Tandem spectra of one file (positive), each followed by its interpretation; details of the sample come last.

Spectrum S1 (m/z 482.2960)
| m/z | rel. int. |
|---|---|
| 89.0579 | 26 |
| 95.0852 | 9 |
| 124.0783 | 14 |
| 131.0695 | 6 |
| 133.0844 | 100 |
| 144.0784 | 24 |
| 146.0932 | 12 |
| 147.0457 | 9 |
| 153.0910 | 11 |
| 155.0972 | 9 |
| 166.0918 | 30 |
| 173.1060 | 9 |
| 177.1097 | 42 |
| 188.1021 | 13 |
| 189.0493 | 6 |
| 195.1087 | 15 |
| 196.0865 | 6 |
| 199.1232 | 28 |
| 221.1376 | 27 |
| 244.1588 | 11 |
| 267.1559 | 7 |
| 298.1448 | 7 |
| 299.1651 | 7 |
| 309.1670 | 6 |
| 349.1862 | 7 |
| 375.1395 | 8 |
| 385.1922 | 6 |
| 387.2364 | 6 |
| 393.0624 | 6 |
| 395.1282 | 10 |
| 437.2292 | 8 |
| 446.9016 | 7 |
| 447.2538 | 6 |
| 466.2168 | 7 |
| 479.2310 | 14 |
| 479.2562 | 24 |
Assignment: By mass alone: 173.1060 C11H13N2+, 131.0695 C6H11O3+, 95.0852 C7H11+. RT 215 s.

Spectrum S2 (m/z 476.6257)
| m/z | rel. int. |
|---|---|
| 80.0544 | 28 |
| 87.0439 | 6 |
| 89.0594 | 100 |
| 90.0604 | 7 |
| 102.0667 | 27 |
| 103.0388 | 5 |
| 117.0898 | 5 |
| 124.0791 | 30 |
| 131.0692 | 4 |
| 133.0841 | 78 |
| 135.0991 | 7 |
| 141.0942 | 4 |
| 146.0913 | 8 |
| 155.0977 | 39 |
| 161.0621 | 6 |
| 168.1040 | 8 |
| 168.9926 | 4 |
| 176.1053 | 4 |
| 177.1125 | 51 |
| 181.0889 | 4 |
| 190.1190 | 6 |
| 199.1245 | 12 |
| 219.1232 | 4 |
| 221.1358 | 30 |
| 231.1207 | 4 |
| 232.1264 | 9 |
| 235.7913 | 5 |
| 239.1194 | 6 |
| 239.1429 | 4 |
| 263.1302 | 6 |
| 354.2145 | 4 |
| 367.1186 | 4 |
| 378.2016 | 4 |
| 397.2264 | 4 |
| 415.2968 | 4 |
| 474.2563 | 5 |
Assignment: By mass alone: 146.0913 C5H12N3O2+, 89.0594 C4H9O2+, 87.0439 C4H7O2+. Often a marker: 89.0594 (polyethylene glycol unit); isomers are possible. RT 215 s.

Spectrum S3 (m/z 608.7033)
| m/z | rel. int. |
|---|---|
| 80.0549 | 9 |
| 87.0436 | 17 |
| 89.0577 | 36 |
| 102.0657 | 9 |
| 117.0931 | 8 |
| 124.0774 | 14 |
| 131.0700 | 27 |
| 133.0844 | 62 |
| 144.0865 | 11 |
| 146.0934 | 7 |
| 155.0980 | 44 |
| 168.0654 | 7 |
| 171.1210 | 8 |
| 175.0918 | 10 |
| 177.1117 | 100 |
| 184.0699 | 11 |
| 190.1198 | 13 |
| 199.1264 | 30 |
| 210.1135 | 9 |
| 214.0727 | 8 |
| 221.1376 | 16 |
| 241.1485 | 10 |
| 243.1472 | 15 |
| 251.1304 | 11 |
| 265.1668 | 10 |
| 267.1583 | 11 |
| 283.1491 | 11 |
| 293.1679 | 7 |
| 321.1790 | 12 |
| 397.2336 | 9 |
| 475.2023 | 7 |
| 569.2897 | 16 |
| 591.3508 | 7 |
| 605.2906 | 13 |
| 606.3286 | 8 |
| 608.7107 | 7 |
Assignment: By mass alone: 131.0700 C6H11O3+, 102.0657 C3H8N3O+, 87.0436 C4H7O2+. RT 227 s.

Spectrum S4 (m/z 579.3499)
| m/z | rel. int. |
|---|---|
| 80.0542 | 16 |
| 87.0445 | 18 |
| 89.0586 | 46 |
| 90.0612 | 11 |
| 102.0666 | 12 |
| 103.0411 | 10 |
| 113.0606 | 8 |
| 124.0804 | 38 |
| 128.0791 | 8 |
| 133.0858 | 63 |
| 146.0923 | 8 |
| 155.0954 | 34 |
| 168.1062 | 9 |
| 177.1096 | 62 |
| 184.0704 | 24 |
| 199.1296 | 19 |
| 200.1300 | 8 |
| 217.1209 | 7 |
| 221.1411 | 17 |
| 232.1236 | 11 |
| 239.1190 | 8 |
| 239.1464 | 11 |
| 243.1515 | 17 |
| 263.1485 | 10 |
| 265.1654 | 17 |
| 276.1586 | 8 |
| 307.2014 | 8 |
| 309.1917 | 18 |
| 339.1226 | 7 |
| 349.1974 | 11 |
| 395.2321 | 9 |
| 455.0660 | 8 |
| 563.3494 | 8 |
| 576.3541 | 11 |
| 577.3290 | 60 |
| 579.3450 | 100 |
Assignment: By mass alone: 133.0858 C6H13O3+, 89.0586 C4H9O2+. Often a marker: 133.0858 (polyethylene glycol unit), 89.0586 (polyethylene glycol unit); isomers are possible. RT 225 s.

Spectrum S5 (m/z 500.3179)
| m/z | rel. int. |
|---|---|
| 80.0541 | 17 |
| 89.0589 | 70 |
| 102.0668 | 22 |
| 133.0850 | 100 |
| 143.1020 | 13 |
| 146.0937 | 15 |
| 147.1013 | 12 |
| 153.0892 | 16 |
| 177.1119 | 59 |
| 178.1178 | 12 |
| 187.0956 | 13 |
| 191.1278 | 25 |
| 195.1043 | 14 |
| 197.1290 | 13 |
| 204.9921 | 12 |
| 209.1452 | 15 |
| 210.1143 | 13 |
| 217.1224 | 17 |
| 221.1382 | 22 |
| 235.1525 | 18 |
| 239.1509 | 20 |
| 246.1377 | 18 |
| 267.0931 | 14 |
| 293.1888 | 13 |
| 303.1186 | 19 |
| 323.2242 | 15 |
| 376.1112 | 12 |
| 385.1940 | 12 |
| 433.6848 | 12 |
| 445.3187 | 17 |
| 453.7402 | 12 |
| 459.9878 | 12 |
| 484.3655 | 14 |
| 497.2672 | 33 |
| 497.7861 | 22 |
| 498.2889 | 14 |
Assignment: By mass alone: 147.1013 C7H15O3+, 133.0850 C6H13O3+, 89.0589 C4H9O2+. Often a marker: 133.0850 (polyethylene glycol unit), 89.0589 (polyethylene glycol unit); isomers are possible. RT 224 s.

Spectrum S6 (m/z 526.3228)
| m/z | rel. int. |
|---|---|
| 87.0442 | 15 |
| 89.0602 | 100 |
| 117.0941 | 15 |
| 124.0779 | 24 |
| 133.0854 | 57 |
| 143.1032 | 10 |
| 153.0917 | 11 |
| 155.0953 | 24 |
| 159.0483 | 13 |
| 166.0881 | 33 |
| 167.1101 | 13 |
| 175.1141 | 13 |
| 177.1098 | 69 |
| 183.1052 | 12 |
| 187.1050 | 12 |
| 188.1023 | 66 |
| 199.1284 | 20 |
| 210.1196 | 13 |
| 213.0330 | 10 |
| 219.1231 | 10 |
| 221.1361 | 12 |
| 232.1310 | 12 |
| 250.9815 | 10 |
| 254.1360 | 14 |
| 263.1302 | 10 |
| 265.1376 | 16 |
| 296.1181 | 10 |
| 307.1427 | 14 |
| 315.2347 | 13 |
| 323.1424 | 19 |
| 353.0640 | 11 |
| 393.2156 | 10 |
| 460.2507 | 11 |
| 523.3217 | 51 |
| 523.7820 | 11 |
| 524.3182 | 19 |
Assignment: By mass alone: 133.0854 C6H13O3+, 87.0442 C4H7O2+. Often a marker: 133.0854 (polyethylene glycol unit); isomers are possible. RT 220 s.

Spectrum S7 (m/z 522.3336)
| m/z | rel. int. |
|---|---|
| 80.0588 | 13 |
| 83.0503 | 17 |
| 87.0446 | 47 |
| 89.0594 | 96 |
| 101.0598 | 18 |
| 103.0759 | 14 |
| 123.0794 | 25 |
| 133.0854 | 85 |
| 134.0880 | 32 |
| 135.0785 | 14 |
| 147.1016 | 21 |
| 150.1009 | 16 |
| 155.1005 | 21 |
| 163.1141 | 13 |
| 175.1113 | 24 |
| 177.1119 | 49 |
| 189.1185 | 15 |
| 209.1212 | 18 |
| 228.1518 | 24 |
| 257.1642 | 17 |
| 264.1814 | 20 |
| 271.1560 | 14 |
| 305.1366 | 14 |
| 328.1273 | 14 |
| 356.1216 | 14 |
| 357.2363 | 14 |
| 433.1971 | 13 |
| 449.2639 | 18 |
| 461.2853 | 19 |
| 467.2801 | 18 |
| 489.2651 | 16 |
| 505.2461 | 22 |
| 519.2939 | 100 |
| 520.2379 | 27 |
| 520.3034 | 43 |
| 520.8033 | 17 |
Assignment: By mass alone: 150.1009 C8H12N3+, 133.0854 C6H13O3+, 101.0598 C5H9O2+, 89.0594 C4H9O2+. Often a marker: 133.0854 (polyethylene glycol unit), 89.0594 (polyethylene glycol unit); isomers are possible. RT 227 s.

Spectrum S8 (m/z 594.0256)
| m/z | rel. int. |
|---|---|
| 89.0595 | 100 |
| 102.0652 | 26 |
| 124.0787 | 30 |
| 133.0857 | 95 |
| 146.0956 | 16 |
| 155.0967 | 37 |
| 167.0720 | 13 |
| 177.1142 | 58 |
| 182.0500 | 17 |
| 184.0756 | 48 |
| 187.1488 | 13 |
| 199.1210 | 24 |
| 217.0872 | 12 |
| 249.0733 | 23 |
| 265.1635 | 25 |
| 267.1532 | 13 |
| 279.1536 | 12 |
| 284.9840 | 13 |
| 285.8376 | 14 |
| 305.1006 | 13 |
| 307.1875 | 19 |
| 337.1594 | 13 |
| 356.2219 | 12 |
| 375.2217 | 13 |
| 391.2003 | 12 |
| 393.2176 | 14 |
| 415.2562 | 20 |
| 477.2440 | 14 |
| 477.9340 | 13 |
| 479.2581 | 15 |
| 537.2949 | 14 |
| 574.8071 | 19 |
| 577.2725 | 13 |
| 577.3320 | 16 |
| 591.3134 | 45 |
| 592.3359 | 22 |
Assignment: By mass alone: 146.0956 C10H12N+, 133.0857 C6H13O3+, 102.0652 C3H8N3O+, 89.0595 C4H9O2+. Often a marker: 133.0857 (polyethylene glycol unit), 89.0595 (polyethylene glycol unit); isomers are possible. RT 227 s.

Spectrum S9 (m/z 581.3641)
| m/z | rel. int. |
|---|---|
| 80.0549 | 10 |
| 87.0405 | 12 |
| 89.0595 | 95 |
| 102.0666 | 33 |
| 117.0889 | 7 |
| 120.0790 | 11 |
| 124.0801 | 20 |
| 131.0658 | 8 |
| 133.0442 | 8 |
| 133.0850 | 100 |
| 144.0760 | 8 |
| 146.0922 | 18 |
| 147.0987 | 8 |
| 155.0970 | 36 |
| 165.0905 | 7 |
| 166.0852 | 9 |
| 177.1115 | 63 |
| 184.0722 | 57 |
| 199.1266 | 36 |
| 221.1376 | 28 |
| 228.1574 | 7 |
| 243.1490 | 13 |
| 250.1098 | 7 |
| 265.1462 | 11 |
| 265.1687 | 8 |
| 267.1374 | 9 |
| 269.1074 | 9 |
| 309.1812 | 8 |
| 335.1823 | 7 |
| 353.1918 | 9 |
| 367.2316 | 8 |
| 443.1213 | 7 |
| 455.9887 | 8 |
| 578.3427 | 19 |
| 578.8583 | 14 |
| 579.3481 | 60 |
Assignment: By mass alone: 165.0905 C10H13O2+, 144.0760 C5H10N3O2+, 133.0850 C6H13O3+, 89.0595 C4H9O2+. Often a marker: 133.0850 (polyethylene glycol unit), 89.0595 (polyethylene glycol unit); isomers are possible. RT 224 s.

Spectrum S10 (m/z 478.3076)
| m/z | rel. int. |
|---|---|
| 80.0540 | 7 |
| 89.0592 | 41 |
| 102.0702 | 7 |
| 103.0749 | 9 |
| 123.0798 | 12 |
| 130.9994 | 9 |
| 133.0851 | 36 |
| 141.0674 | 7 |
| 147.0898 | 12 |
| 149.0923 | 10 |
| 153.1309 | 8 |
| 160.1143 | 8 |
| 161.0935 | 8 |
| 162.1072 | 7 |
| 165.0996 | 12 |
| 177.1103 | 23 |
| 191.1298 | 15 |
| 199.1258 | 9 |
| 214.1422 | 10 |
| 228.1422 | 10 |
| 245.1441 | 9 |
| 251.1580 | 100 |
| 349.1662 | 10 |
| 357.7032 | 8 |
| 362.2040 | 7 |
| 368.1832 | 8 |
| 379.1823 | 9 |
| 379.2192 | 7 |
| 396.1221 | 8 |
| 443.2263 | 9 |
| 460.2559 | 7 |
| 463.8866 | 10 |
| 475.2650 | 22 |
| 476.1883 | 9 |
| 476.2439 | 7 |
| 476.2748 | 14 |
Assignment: By mass alone: 133.0851 C6H13O3+, 123.0798 C8H11O+, 103.0749 C5H11O2+, 89.0592 C4H9O2+. Often a marker: 133.0851 (polyethylene glycol unit), 89.0592 (polyethylene glycol unit); isomers are possible. RT 223 s.

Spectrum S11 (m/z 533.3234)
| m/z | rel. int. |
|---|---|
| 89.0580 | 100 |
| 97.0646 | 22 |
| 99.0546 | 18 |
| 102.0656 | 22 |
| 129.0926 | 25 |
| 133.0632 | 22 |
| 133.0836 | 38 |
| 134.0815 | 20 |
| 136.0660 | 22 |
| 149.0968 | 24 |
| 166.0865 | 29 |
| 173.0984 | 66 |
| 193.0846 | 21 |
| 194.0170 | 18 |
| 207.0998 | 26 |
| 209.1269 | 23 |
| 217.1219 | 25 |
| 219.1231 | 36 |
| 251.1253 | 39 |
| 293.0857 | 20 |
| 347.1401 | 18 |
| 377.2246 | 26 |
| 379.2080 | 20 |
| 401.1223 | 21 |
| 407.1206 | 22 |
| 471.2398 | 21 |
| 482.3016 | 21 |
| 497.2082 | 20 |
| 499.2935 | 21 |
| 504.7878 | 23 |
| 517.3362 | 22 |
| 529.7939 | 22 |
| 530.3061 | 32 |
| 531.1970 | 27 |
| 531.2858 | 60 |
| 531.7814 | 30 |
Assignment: By mass alone: 102.0656 C3H8N3O+, 99.0546 C4H7N2O+, 97.0646 C6H9O+. RT 226 s.

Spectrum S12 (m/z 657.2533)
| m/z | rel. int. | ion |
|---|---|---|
| 89.0585 | 5 | C4H9O2+ |
| 107.0484 | 4 | C7H7O+ |
| 125.0939 | 3 |  |
| 133.0627 | 4 |  |
| 133.0843 | 3 |  |
| 140.0448 | 3 |  |
| 145.0943 | 4 |  |
| 147.0405 | 5 |  |
| 155.0635 | 3 |  |
| 166.0902 | 3 |  |
| 180.9637 | 3 |  |
| 181.0482 | 100 | C9H9O4+ |
| 182.0543 | 9 |  |
| 184.0732 | 18 |  |
| 191.0636 | 4 |  |
| 198.1037 | 5 |  |
| 199.0576 | 6 |  |
| 231.1313 | 5 |  |
| 245.0860 | 3 |  |
| 251.0803 | 4 |  |
| 313.0742 | 3 |  |
| 321.1419 | 6 |  |
| 325.0890 | 5 | C15H17O8+ |
| 325.1103 | 5 | C12H21O10+ |
| 335.1815 | 4 |  |
| 339.1617 | 5 | C14H27O9+ |
| 343.1036 | 29 |  |
| 344.1018 | 3 |  |
| 391.2036 | 4 |  |
| 401.1861 | 3 |  |
| 469.2704 | 3 |  |
| 559.6763 | 3 |  |
| 561.2712 | 3 |  |
| 598.3622 | 3 |  |
| 654.3173 | 13 |  |
| 655.3268 | 10 |  |
Assignment: Tentative composition C34H41O13+. This scan alone may not settle the call. (p = 0.83). RT 213 s.

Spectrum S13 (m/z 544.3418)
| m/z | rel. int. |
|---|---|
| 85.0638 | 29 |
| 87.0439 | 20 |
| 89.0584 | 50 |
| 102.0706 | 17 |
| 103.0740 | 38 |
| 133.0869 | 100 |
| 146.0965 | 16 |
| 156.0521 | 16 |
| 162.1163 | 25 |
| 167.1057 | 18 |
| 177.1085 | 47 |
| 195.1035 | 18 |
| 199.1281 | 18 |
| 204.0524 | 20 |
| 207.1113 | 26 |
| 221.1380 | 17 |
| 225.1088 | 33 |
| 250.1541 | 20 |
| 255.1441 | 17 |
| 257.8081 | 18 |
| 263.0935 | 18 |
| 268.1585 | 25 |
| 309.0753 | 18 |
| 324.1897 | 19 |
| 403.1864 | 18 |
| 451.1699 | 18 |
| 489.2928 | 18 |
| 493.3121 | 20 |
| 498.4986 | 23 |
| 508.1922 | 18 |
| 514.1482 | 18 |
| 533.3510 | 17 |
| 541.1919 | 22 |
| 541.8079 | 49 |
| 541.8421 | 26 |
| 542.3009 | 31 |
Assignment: By mass alone: 89.0584 C4H9O2+, 87.0439 C4H7O2+. Often a marker: 89.0584 (polyethylene glycol unit); isomers are possible. RT 227 s.

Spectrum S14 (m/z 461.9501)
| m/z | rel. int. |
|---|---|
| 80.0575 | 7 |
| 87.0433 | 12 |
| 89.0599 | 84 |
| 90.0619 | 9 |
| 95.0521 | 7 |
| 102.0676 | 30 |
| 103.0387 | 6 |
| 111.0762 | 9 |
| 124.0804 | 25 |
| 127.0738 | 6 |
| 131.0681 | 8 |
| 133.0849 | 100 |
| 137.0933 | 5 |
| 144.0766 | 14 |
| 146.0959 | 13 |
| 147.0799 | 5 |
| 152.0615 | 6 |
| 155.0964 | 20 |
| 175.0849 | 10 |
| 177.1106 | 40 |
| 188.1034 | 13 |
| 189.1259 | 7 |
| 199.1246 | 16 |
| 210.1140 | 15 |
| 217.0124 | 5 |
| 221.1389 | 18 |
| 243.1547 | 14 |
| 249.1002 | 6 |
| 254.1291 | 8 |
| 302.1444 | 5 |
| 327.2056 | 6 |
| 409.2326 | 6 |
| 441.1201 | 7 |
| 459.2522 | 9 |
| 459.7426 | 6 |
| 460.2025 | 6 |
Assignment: By mass alone: 146.0959 C10H12N+, 133.0849 C6H13O3+, 103.0387 C4H7O3+, 89.0599 C4H9O2+, 87.0433 C4H7O2+. Often a marker: 133.0849 (polyethylene glycol unit), 89.0599 (polyethylene glycol unit); isomers are possible. RT 214 s.

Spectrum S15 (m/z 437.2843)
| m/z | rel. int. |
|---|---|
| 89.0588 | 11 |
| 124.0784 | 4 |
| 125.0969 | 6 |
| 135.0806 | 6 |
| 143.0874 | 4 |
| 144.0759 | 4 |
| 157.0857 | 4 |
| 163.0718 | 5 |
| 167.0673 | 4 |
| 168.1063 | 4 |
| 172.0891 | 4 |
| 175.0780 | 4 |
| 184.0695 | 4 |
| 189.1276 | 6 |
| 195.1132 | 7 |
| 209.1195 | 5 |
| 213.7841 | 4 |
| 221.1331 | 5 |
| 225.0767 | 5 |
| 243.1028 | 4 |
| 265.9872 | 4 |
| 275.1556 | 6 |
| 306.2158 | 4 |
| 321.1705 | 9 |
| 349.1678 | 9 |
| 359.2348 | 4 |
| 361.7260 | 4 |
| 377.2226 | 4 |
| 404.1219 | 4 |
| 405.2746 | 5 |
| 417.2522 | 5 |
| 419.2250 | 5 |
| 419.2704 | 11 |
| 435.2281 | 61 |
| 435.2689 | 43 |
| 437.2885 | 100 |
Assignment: Mass differences fit H2O to 419.2704. By mass alone: 157.0857 C8H13O3+, 144.0759 C5H10N3O2+, 89.0588 C4H9O2+. Often a marker: 89.0588 (polyethylene glycol unit); isomers are possible. RT 228 s.

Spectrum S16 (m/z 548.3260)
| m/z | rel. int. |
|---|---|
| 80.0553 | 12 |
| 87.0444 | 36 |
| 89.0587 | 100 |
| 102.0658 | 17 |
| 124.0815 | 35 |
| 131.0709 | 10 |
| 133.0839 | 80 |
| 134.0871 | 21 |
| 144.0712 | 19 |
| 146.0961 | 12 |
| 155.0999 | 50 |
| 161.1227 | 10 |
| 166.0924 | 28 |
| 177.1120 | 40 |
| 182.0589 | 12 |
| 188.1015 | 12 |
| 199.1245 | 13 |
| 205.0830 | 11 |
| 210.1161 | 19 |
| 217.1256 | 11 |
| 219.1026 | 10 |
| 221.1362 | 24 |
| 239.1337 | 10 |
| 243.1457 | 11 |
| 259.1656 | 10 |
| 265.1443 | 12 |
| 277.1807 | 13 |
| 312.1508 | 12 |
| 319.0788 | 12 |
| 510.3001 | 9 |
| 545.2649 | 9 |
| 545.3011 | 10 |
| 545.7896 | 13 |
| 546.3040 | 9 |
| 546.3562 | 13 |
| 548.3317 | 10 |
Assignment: By mass alone: 146.0961 C10H12N+, 89.0587 C4H9O2+. Often a marker: 89.0587 (polyethylene glycol unit); isomers are possible. RT 222 s.
